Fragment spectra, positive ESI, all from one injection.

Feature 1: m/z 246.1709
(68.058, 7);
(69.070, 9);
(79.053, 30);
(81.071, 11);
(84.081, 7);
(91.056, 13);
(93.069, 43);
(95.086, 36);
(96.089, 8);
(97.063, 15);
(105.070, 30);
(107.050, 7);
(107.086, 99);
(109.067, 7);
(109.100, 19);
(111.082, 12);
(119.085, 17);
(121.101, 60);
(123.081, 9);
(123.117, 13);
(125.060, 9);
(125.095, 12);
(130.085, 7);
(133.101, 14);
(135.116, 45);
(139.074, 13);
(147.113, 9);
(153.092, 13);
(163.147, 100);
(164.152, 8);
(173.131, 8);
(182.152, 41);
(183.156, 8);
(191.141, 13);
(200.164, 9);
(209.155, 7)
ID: Fragments with one fitting formula: 123.117 C9H15+, 95.086 C7H11+, 69.070 C5H9+. Elutes at 3.2 min.

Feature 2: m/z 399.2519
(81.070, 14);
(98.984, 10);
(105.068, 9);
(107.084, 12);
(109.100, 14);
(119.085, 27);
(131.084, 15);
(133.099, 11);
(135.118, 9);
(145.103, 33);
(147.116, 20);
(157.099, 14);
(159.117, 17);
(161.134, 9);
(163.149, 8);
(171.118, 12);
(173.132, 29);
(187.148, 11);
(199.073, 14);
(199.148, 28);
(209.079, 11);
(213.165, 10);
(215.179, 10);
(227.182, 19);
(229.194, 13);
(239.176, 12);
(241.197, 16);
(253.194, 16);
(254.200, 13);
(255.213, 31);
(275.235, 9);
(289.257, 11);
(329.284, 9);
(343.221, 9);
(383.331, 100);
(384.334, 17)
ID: Tentative composition C18H40O7P+. Another ion of the same compound would help confirm this. Elutes at 6.7 min.

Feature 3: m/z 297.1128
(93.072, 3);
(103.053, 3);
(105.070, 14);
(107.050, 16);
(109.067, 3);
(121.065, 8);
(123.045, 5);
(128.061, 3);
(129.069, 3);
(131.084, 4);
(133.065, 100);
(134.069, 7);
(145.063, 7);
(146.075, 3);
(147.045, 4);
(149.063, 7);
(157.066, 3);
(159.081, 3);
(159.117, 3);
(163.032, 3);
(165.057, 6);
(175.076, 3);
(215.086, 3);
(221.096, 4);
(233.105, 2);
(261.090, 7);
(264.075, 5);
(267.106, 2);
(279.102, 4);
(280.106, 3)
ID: Composition C18H17O4+; not identified further. Estimated probability 1.00. Elutes at 3.9 min.
Fragment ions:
261.090 C18H13O2+ (loss of 2 H2O)
147.045 C9H7O2+
133.065 C9H9O+
121.065 C8H9O+
107.050 C7H7O+
105.070 C8H9+
Structure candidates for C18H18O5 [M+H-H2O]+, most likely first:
0.24 4-Hydroxyenterolactone, O=C1OCC(Cc2cccc(O)c2)C1Cc1ccc(O)c(O)c1
0.20 5-Hydroxyenterolactone, O=C1OCC(Cc2cccc(O)c2)C1Cc1cc(O)cc(O)c1
0.09 6-Hydroxyenterolactone, O=C1OCC(Cc2cccc(O)c2)C1Cc1cc(O)ccc1O
0.04 2-Hydroxyenterolactone, O=C1OCC(Cc2cccc(O)c2)C1Cc1cccc(O)c1O
0.43 none of these

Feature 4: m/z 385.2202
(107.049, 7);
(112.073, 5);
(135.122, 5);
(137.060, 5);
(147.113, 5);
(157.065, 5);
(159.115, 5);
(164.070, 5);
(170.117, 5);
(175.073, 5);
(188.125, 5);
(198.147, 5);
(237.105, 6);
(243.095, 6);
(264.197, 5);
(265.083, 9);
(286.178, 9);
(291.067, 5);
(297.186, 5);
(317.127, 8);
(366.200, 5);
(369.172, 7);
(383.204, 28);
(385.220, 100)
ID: Fragments with one fitting formula: 147.113 C6H15N2O2+, 107.049 C7H7O+. Elutes at 3.5 min.

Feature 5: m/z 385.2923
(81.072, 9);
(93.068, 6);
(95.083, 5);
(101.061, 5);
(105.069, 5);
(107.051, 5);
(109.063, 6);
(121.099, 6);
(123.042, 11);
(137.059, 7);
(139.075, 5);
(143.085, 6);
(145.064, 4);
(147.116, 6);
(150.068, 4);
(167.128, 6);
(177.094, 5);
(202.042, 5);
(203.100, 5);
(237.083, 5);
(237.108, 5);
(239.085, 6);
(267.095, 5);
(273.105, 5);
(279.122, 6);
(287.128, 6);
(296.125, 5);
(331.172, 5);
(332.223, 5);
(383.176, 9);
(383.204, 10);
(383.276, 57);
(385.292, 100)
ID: Fragments with one fitting formula: 167.128 C8H15N4+, 143.085 C11H11+. Elutes at 4.3 min.

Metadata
Organism: Ceratotherium simum simum
Acquired on: maXis
Study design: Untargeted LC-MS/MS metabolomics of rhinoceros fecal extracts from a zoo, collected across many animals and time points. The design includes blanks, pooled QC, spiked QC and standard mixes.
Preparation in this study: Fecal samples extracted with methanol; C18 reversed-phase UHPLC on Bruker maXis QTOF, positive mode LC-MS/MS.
Extract: methanol
Method: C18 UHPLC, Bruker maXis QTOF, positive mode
Material: feces
Project: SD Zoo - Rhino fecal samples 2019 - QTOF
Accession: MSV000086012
